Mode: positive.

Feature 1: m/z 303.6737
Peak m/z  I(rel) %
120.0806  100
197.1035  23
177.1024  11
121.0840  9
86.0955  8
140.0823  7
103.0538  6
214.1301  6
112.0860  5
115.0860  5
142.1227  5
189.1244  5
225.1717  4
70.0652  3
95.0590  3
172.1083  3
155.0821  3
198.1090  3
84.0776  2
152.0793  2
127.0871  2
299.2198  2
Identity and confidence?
By mass alone: 103.0538 C8H7+. It comes off at 2.7 min.

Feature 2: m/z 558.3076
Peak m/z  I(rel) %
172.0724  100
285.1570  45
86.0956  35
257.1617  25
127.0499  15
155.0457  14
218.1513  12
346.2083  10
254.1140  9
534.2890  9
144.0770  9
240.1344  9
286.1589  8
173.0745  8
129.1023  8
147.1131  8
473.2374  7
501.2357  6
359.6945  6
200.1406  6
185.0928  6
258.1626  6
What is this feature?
By mass alone: 147.1131 C6H15N2O2+, 129.1023 C6H13N2O+, 127.0499 C5H7N2O2+. It comes off at 2.7 min.

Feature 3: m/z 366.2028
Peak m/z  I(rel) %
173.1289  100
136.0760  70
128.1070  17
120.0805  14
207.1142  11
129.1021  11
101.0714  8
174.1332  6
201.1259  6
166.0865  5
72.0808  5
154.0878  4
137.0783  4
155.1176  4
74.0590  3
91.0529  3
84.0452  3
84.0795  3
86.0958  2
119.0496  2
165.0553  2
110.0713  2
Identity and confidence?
C18H28N3O5+; most likely C18H27N3O5 as [M+H]+. No structure assigned. It comes off at 2.7 min.
Candidates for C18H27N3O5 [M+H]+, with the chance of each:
  Ala-Tyr-Leu, CC(C)CC(NC(=O)C(Cc1ccc(O)cc1)NC(=O)C(C)N)C(=O)O, p=0.05
  Ala-Tyr-Ile, CCC(C)C(NC(=O)C(Cc1ccc(O)cc1)NC(=O)C(C)N)C(=O)O, p=0.04
  Tyr-Ala-Leu, CC(C)CC(NC(=O)C(C)NC(=O)C(N)Cc1ccc(O)cc1)C(=O)O, p=0.04
  not listed, p=0.87
Annotated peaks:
  m/z 173.1289 C8H17N2O2+
  m/z 166.0865 C9H12NO2+
  m/z 136.0760 C8H10NO+
  m/z 129.1021 C6H13N2O+
  m/z 128.1070 C7H14NO+
  m/z 120.0805 C8H10N+
  m/z 101.0714 C4H9N2O+
  m/z 72.0808 C4H10N+

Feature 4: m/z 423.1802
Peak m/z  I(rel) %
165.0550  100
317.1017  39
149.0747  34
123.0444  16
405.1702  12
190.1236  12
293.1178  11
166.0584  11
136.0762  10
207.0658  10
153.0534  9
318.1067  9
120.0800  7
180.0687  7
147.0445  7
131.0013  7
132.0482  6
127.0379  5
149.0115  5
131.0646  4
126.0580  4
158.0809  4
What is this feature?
By mass alone: 123.0444 C7H7O2+, 120.0800 C8H10N+. It comes off at 2.8 min.

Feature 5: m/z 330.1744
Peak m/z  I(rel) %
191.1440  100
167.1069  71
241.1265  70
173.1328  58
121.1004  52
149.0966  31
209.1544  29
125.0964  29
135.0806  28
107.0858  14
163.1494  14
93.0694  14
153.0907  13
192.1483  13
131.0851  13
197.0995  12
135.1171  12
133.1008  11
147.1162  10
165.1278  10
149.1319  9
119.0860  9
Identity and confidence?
Composition C16H28NO4S+; not identified further. It comes off at 2.8 min.
Annotated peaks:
  m/z 197.0995 C11H17OS+
  m/z 173.1328 C13H17+
  m/z 167.1069 C10H15O2+
  m/z 165.1278 C11H17O+
  m/z 153.0907 C9H13O2+
  m/z 149.1319 C11H17+
  m/z 149.0966 C10H13O+
  m/z 147.1162 C11H15+
  m/z 135.1171 C10H15+
  m/z 135.0806 C9H11O+
  m/z 133.1008 C10H13+
  m/z 131.0851 C10H11+
  m/z 125.0964 C8H13O+
  m/z 121.1004 C9H13+
  m/z 119.0860 C9H11+
  m/z 107.0858 C8H11+
  m/z 93.0694 C7H9+

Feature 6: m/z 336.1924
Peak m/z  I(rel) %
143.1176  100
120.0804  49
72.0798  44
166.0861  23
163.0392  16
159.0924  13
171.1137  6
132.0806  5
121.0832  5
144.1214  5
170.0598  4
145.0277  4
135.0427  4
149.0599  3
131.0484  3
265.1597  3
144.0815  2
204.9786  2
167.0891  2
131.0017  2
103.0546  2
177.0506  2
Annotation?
[M+H]+ of C17H25N3O4; a weak lead is Ala-Val-Phe, CC(N)C(=O)NC(C(=O)NC(Cc1ccccc1)C(=O)O)C(C)C or something close to it. Class: Polypeptides. It comes off at 2.8 min.
Candidates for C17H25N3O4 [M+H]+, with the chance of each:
  Ala-Val-Phe, CC(N)C(=O)NC(C(=O)NC(Cc1ccccc1)C(=O)O)C(C)C, p=0.25
  Val-Ala-Phe, CC(NC(=O)C(N)C(C)C)C(=O)NC(Cc1ccccc1)C(=O)O, p=0.07
  not listed, p=0.68
Annotated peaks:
  m/z 170.0598 C11H8NO+
  m/z 166.0861 C9H12NO2+
  m/z 163.0392 C9H7O3+
  m/z 159.0924 C10H11N2+
  m/z 143.1176 C7H15N2O+
  m/z 132.0806 C9H10N+
  m/z 120.0804 C8H10N+
  m/z 72.0798 C4H10N+

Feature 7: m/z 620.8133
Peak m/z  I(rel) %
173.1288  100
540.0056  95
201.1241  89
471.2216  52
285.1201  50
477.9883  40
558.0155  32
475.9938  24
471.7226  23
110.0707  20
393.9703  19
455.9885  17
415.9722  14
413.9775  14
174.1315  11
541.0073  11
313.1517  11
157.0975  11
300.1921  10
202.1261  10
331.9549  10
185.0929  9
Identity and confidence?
By mass alone: 157.0975 C7H13N2O2+, 110.0707 C5H8N3+. Commonly read as 110.0707 (histidine immonium), though other structures fit. It comes off at 2.9 min.

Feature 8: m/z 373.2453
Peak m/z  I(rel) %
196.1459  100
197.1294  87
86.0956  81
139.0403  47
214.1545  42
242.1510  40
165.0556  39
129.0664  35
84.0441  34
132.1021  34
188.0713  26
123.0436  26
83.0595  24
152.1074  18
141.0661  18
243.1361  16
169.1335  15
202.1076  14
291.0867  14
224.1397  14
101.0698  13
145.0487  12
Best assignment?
[M+H]+ of C17H32N4O5; a weak lead is Gln-Leu-Ile, CCC(C)C(NC(=O)C(CC(C)C)NC(=O)C(N)CCC(N)=O)C(=O)O or something close to it. It comes off at 3.0 min.
Candidates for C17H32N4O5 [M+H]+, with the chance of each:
  Gln-Ile-Leu, CCC(C)C(NC(=O)C(N)CCC(N)=O)C(=O)NC(CC(C)C)C(=O)O, p=0.13
  Gln-Leu-Leu, CC(C)CC(NC(=O)C(CC(C)C)NC(=O)C(N)CCC(N)=O)C(=O)O, p=0.12
  Gln-Leu-Ile, CCC(C)C(NC(=O)C(CC(C)C)NC(=O)C(N)CCC(N)=O)C(=O)O, p=0.08
  Gln-Ile-Ile, CCC(C)C(NC(=O)C(NC(=O)C(N)CCC(N)=O)C(C)CC)C(=O)O, p=0.06
  not listed, p=0.61
Annotated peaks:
  m/z 243.1361 C14H17N3O+•
  m/z 224.1397 C11H18N3O2+
  m/z 214.1545 C10H20N3O2+
  m/z 202.1076 C9H16NO4+
  m/z 188.0713 C11H10NO2+
  m/z 169.1335 C9H17N2O+
  m/z 152.1074 C9H14NO+
  m/z 145.0487 C6H9O4+
  m/z 141.0661 C6H9N2O2+
  m/z 132.1021 C6H14NO2+
  m/z 129.0664 C5H9N2O2+
  m/z 123.0436 C7H7O2+
  m/z 101.0698 C4H9N2O+
  m/z 86.0956 C5H12N+
  m/z 84.0441 C4H6NO+
  m/z 83.0595 C4H7N2+

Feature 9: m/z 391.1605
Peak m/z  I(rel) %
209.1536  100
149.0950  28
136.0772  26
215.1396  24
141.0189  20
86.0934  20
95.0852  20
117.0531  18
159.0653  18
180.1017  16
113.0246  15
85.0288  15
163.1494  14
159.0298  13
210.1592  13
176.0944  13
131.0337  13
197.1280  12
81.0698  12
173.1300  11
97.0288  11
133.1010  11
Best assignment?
By mass alone: 133.1010 C10H13+, 131.0337 C5H7O4+, 97.0288 C5H5O2+, 95.0852 C7H11+, 85.0288 C4H5O2+, 81.0698 C6H9+. It comes off at 3.1 min.

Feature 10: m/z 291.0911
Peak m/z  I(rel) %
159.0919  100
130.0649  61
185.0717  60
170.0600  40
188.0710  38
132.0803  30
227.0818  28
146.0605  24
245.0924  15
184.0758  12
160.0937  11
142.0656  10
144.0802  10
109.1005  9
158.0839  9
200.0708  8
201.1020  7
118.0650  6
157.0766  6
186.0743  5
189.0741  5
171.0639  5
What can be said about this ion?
By mass alone: 159.0919 C10H11N2+, 144.0802 C10H10N+, 132.0803 C9H10N+, 130.0649 C9H8N+, 118.0650 C8H8N+. Commonly read as 159.0919 (tryptophan immonium), 130.0649 (indole methylene), though other structures fit. It comes off at 3.1 min.

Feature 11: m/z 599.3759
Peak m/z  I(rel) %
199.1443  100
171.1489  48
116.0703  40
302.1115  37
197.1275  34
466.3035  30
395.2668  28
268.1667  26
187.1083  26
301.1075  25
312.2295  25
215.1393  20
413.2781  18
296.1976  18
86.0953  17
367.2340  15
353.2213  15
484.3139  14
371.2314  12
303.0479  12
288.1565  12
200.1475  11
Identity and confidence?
By mass alone: 171.1489 C9H19N2O+, 116.0703 C5H10NO2+. It comes off at 3.1 min.

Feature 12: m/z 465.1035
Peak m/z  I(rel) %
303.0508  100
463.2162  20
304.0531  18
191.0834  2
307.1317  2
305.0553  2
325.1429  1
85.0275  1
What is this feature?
Composition C21H21O12+; not identified further. It comes off at 3.3 min.

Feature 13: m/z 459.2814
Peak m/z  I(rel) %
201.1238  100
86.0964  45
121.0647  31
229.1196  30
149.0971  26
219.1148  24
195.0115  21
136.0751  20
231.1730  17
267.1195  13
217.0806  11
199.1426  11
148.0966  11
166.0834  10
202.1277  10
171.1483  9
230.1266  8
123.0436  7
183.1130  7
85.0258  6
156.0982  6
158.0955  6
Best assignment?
By mass alone: 148.0966 C6H14NO3+, 123.0436 C7H7O2+, 121.0647 C8H9O+, 86.0964 C5H12N+. Commonly read as 86.0964 (leucine or isoleucine immonium), though other structures fit. It comes off at 3.4 min.

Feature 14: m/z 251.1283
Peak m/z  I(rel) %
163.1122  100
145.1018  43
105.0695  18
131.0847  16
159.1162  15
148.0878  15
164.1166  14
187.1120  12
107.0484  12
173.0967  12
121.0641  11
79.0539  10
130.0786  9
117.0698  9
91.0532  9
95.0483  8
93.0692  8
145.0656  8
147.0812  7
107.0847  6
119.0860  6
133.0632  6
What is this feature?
C14H19O4+; most likely C14H18O4 as [M+H]+. No structure assigned. It comes off at 3.6 min.
Annotated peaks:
  m/z 187.1120 C13H15O+ (loss of CH2O2 + H2O)
  m/z 173.0967 C12H13O+ (loss of C2H6O3)
  m/z 163.1122 C11H15O+ (loss of C3H4O3)
  m/z 159.1162 C12H15+ (loss of C2H4O4)
  m/z 148.0878 C10H12O+•
  m/z 145.1018 C11H13+
  m/z 131.0847 C10H11+
  m/z 121.0641 C8H9O+
  m/z 119.0860 C9H11+
  m/z 117.0698 C9H9+
  m/z 107.0847 C8H11+
  m/z 107.0484 C7H7O+
  m/z 105.0695 C8H9+
  m/z 95.0483 C6H7O+
  m/z 93.0692 C7H9+
  m/z 91.0532 C7H7+
  m/z 79.0539 C6H7+

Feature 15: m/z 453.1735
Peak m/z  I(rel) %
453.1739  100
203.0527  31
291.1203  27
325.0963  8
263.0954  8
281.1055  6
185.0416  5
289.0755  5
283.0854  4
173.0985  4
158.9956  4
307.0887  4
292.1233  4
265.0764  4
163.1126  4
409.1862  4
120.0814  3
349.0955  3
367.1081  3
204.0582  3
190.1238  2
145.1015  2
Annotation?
Mass differences fit C6H10O5 to 291.1203. By mass alone: 145.1015 C11H13+. It comes off at 3.6 min.

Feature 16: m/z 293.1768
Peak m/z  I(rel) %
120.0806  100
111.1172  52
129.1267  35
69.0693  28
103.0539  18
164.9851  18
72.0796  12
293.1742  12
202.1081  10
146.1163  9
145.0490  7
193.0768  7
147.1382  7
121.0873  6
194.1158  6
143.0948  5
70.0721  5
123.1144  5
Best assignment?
Best ion formula, uncertain: C18H21N4+. It comes off at 3.6 min.
Annotated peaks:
  m/z 293.1742 C18H21N4+ precursor
  m/z 120.0806 C8H10N+
  m/z 111.1172 C8H15+
  m/z 103.0539 C8H7+
  m/z 69.0693 C5H9+

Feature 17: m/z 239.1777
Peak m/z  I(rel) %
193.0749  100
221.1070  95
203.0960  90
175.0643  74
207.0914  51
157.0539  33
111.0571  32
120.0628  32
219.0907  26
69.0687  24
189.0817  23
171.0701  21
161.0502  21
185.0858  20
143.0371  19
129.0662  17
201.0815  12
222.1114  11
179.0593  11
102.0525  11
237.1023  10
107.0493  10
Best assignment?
By mass alone: 129.0662 C5H9N2O2+. It comes off at 3.6 min.

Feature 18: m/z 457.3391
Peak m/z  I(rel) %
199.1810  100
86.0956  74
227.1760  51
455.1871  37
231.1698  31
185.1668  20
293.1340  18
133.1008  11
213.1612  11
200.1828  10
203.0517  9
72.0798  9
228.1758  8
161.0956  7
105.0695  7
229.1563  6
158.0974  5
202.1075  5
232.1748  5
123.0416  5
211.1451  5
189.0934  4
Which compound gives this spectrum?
C23H45N4O5+; most likely C23H44N4O5 as [M+H]+. No structure assigned. It comes off at 3.7 min.
Annotated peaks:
  m/z 231.1698 C11H23N2O3+
  m/z 227.1760 C12H23N2O2+
  m/z 202.1075 C9H16NO4+
  m/z 199.1810 C11H23N2O+
  m/z 161.0956 C11H13O+
  m/z 133.1008 C10H13+
  m/z 105.0695 C8H9+
  m/z 86.0956 C5H12N+
  m/z 72.0798 C4H10N+

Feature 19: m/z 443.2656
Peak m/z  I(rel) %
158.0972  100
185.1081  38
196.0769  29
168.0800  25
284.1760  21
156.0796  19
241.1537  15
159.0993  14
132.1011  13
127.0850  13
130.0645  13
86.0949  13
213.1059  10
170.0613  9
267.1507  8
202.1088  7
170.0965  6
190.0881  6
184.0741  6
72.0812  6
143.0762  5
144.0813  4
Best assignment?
By mass alone: 170.0965 C12H12N+, 130.0645 C9H8N+, 72.0812 C4H10N+. It comes off at 4.0 min.

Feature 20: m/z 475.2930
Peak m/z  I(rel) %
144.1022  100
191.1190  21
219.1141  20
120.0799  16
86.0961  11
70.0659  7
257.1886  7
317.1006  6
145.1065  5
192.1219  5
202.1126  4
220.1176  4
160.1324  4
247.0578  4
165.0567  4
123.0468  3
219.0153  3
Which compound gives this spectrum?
By mass alone: 144.1022 C7H14NO2+, 86.0961 C5H12N+. It comes off at 4.2 min.

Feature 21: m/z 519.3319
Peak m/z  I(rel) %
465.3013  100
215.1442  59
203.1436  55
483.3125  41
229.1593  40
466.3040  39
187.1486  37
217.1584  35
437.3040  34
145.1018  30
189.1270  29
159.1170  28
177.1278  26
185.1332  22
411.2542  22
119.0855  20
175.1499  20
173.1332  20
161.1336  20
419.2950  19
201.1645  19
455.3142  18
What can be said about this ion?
C30H47O7+; most likely C30H46O7 as [M+H]+. No structure assigned. It comes off at 4.3 min.
Annotated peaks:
  m/z 455.3142 C29H43O4+ (loss of CH2O2 + H2O)
  m/z 437.3040 C29H41O3+ (loss of CH6O4)
  m/z 419.2950 C29H39O2+
  m/z 229.1593 C16H21O+
  m/z 217.1584 C15H21O+
  m/z 203.1436 C14H19O+
  m/z 189.1270 C13H17O+
  m/z 187.1486 C14H19+
  m/z 185.1332 C14H17+
  m/z 177.1278 C12H17O+
  m/z 173.1332 C13H17+
  m/z 159.1170 C12H15+
  m/z 145.1018 C11H13+
  m/z 119.0855 C9H11+

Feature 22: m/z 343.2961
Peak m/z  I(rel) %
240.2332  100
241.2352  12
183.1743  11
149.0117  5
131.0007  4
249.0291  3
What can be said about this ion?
Composition C19H39N2O3+; not identified further. A better scan would help confirm this. It comes off at 5.2 min.

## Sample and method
Source given for the study: food metagenome
Mass spectrometer: maXis
Time: day 10 of fermentation
Method: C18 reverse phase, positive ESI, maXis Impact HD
Material: particulate matter from fermenting juice
Extract: methanol
Strain: apple variety Granny
Latitude and longitude as deposited: 33.09 N, 116.64 W
Project: GFOP - Food - Plate1-26;28
